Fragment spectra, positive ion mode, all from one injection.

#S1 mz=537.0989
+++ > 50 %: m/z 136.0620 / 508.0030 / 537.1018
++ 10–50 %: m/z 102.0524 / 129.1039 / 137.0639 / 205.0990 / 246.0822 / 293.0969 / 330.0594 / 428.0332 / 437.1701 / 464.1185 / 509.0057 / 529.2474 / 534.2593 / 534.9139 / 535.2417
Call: Unassigned. Eluted at 1.8 min.

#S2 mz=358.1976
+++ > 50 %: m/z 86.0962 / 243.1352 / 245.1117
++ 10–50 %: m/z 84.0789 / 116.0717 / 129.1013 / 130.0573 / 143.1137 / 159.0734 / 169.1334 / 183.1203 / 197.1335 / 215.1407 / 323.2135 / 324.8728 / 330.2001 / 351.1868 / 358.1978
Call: Best ion formula, uncertain: C16H28N3O6+. Eluted at 1.9 min.

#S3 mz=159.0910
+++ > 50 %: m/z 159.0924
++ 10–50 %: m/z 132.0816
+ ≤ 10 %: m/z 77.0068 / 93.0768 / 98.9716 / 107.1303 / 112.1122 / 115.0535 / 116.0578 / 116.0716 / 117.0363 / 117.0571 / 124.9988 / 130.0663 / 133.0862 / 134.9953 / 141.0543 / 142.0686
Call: Ion formula C10H11N2+; adduct and structure open. A better scan would help confirm this. Eluted at 1.8 min.

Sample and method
Mass spectrometer: maXis
Study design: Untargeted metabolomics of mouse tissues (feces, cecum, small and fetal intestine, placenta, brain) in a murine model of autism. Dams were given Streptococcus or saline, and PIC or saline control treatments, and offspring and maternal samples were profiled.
Run type: pooled QC
Dataset: CalTech murine model autism study
